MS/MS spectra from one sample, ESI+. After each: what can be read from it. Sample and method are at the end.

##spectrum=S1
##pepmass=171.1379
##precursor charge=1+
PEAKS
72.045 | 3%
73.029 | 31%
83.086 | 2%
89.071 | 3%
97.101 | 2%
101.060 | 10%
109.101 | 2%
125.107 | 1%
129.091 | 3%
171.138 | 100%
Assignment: Fragments: 129.091 C7H13O2+, 109.101 C8H13+, 101.060 C5H9O2+, 73.029 C3H5O2+. Tentatively the lipid FA 10:1 (C10H18O2, [M+H]+). Estimated probability 0.52. RT = 13.8 min

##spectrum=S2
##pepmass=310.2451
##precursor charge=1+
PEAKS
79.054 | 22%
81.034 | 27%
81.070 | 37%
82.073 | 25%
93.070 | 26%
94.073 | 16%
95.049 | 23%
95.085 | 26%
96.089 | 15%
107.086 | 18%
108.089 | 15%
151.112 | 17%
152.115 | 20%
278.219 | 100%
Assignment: Neutral losses: CH4O to 278.219. Low-mass fragments fit 95.085 C7H11+, 95.049 C6H7O+, 93.070 C7H9+, 81.070 C6H9+, 81.034 C5H5O+. Formula: undetermined. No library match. RT = 13.6 min

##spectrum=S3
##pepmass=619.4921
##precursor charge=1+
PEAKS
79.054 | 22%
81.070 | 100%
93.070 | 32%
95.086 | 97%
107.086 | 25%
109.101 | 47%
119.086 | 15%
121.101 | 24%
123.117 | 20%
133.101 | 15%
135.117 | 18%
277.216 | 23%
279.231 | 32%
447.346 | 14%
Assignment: Main product ions: 109.101 C8H13+, 95.086 C7H11+, 81.070 C6H9+. Ion formula probably C38H67O6+. RT = 13.0 min

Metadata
Species: Solanum lycopersicum
Acquired on: Q Exactive
Study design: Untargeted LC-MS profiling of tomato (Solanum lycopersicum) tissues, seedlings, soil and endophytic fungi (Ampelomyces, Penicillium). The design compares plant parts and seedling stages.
Extract: methanol-water (1:1)
Material: Seedling
Method: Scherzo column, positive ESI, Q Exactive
Time: 24h
Title: Tomato Endophyte Positive Mode
Keywords: Tomato, Endophyte
